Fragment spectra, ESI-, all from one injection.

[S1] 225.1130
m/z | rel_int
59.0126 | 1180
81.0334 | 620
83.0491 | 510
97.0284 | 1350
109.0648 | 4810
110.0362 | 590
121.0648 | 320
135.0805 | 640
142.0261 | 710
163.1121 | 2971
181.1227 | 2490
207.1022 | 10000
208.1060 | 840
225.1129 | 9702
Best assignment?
Ion formula probably C12H17O4-. The call may need more than this one scan. Confidence 0.76. Energy setting: 27.5.

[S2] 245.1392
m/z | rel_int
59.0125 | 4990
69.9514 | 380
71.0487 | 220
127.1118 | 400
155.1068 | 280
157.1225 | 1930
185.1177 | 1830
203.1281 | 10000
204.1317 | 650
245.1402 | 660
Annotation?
Neutral losses: C2H2O to 203.1281, C2H4O2 to 185.1177. Energy setting: 27.5.

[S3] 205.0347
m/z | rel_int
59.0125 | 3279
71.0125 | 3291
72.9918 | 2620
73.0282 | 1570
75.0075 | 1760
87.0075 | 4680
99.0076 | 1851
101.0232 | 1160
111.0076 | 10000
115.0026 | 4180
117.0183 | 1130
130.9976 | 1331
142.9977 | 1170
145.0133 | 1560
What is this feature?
Ion formula probably C7H9O7-. The call may need more than this one scan. Energy setting: 27.5.

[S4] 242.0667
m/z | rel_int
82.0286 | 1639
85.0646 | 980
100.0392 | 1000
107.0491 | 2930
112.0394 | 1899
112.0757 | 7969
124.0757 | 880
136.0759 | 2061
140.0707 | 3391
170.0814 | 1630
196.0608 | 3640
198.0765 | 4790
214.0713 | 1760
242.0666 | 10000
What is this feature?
Neutral losses: CO to 214.0713, CO2 to 198.0765, CH2O2 to 196.0608. Energy setting: 27.5.

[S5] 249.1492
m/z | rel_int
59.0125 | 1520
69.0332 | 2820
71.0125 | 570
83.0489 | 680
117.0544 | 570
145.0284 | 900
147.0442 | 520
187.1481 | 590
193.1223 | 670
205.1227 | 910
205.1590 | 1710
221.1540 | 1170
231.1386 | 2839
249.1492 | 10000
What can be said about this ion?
Neutral losses: H2O to 231.1386, CO to 221.1540, CO2 to 205.1590. Energy setting: 27.5.

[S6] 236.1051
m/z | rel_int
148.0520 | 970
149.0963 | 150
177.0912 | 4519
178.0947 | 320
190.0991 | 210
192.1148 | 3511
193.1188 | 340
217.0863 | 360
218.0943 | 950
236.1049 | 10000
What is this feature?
Neutral losses: H2O to 218.0943, CO2 to 192.1148. Energy setting: 27.5.

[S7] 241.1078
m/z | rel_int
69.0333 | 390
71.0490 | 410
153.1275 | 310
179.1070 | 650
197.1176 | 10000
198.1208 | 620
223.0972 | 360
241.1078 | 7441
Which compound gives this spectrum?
Ion formula probably C12H17O5-. The call may need more than this one scan. Confidence 0.54. Energy setting: 27.5.

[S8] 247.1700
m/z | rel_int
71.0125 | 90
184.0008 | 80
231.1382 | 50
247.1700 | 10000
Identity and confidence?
Ion formula probably C16H23O2-. Energy setting: 27.5.

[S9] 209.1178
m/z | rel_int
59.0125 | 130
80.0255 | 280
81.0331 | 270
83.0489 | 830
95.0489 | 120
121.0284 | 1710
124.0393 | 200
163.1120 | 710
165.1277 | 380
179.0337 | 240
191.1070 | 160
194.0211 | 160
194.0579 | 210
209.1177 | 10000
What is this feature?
Neutral losses: CO2 to 165.1277, CH2O2 to 163.1120. Energy setting: 27.5.

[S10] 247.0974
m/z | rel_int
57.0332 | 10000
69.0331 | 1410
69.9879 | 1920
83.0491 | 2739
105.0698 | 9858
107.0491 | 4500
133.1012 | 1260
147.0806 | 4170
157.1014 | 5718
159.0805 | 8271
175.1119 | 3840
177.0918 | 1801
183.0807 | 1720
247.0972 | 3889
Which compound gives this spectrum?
Likely formula C14H16O4 ([M-H]-, ion C14H15O4-). Energy setting: 27.5.

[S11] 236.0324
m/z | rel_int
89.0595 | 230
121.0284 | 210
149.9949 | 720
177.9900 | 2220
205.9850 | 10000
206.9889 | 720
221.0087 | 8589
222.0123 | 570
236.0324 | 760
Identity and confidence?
Candidate ion formulas, none certain: C10H10N3S2-, score 0.33. Energy setting: 27.5.

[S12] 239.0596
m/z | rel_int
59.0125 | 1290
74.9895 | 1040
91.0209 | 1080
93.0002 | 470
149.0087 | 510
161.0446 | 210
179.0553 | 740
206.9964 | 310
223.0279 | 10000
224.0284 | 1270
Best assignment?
Candidate ion formulas, none certain: C8H15O6S-, score 0.14. Energy setting: 27.5.

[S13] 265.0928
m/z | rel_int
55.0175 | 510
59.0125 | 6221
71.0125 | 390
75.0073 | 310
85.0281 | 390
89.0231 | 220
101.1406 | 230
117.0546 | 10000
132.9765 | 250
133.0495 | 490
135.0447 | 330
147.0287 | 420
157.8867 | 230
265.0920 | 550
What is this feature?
Ion formula probably C10H17O8-. Energy setting: 27.5.

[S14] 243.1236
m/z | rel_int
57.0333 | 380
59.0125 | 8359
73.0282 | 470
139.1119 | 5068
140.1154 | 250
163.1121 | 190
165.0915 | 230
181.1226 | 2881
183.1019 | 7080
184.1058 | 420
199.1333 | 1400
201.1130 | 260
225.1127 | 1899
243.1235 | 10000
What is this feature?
Neutral losses: H2O to 225.1127, CO2 to 199.1333, C2H4O2 to 183.1019. Energy setting: 27.5.

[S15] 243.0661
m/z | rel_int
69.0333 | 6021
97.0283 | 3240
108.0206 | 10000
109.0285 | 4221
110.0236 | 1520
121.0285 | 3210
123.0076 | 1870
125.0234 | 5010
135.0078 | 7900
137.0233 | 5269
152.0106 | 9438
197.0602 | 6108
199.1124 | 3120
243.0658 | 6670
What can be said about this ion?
Neutral losses: CH2O2 to 197.0602. By mass alone: 108.0206 C4H2N3O-. Energy setting: 27.5.

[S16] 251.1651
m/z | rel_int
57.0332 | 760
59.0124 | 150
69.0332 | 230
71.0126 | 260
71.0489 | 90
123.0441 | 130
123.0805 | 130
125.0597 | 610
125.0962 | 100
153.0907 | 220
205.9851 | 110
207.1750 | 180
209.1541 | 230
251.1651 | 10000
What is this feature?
Fragment formulas: 209.1541 C13H21O2-, 207.1750 C14H23O-. Ion formula C15H23O3-; adduct and structure open. Energy setting: 27.5.

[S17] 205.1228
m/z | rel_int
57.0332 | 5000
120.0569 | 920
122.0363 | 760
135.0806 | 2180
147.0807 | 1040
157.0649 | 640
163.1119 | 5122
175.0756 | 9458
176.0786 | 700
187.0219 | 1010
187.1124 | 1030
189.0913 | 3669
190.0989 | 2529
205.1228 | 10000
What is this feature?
Neutral losses: H2O to 187.1124, C2H2O to 163.1119. By mass alone: 120.0569 C6H6N3-. Energy setting: 27.5.

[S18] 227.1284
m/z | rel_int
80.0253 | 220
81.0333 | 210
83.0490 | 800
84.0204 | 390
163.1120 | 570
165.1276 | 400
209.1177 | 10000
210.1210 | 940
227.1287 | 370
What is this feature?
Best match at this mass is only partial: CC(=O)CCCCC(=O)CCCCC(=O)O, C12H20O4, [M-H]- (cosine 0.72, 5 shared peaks). Candidate ion formulas, none certain: C12H19O4-, score 0.92. If right, neutral C12H20O4, [M-H]-. Assuming C12H19O4-: fragment formulas: 209.1177 C12H17O3-, 163.1120 C11H15O-. Neutral losses: H2O to 209.1177. Energy setting: 27.5.

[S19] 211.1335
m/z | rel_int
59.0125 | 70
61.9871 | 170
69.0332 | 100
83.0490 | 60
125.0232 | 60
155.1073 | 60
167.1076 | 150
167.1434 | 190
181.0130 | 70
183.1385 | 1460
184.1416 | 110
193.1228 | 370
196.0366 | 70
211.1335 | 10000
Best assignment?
Neutral losses: H2O to 193.1228, CO to 183.1385, CO2 to 167.1434. Energy setting: 27.5.

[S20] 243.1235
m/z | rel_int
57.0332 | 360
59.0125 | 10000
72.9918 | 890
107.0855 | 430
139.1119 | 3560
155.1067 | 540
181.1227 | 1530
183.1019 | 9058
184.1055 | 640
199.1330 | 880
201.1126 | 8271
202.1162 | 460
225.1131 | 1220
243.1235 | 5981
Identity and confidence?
Neutral losses: H2O to 225.1131, C2H2O to 201.1126, C2H4O2 to 183.1019. Energy setting: 27.5.

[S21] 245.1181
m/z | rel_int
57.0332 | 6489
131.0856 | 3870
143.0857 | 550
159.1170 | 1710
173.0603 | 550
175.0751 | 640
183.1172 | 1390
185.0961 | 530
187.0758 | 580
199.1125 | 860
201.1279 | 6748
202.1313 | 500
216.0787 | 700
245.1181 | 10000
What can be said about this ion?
Fragment formulas: 201.1279 C14H17O-, 199.1125 C14H15O-, 187.0758 C12H11O2-, 183.1172 C14H15-, 173.0603 C11H9O2-. Ion formula C15H17O3-; adduct and structure open. Energy setting: 27.5.

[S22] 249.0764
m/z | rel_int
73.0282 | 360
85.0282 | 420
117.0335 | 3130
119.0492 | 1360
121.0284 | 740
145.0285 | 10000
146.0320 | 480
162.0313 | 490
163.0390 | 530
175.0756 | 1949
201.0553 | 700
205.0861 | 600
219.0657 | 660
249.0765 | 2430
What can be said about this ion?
Fragments: 219.0657 C12H11O4-, 201.0553 C12H9O3-. Ion formula probably C13H13O5-. Energy setting: 27.5.

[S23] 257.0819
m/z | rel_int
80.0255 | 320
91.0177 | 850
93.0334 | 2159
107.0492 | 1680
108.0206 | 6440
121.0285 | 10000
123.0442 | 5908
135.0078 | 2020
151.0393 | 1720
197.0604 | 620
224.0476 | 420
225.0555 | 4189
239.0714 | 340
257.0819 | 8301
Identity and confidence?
Neutral losses: CH4O to 225.0555. By mass alone: 108.0206 C4H2N3O-. Energy setting: 27.5.

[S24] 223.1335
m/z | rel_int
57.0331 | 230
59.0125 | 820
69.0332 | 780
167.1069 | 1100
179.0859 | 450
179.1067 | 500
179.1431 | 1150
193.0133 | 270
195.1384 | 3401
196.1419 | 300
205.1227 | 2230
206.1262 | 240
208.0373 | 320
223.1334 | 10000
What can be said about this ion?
Neutral losses: H2O to 205.1227, CO to 195.1384, CO2 to 179.1431. Energy setting: 27.5.

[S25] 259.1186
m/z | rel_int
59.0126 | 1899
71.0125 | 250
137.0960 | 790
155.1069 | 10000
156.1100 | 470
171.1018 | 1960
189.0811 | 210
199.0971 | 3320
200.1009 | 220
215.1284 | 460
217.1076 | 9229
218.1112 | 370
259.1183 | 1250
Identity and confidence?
Neutral losses: C2H2O to 217.1076, C2H4O2 to 199.0971. Energy setting: 27.5.

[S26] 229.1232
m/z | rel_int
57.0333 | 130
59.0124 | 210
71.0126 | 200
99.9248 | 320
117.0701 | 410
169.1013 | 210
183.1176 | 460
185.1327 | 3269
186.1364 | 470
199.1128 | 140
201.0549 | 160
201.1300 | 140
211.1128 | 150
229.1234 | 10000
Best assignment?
Fragment formulas: 211.1128 C15H15O-, 199.1128 C14H15O-, 183.1176 C14H15-. Ion formula C15H17O2-; adduct and structure open. Energy setting: 27.5.

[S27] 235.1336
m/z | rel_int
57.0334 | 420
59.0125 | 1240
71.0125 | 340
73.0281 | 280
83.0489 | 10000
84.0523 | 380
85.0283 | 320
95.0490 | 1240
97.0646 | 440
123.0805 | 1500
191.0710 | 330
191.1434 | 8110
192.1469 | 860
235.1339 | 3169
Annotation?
Likely formula C14H20O3 ([M-H]-, ion C14H19O3-). Energy setting: 27.5.

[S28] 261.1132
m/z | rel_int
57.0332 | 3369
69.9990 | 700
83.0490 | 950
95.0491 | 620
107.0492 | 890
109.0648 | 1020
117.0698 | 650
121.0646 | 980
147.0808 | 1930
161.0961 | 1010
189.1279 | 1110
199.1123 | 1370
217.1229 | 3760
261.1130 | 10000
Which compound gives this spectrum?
Fragment formulas: 217.1229 C14H17O2-, 147.0808 C10H11O-. Likely formula C15H18O4 ([M-H]-, ion C15H17O4-). Energy setting: 27.5.

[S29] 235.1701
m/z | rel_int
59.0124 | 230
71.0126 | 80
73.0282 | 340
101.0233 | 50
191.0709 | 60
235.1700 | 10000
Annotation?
Ion formula C15H23O2-; adduct and structure open. Energy setting: 27.5.

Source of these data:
Study organism: Liriodendron chinense
Acquired on: Q Exactive
Data set: Reference metabolome of Liriodendron chinense, several tissues, redundant spectra removed
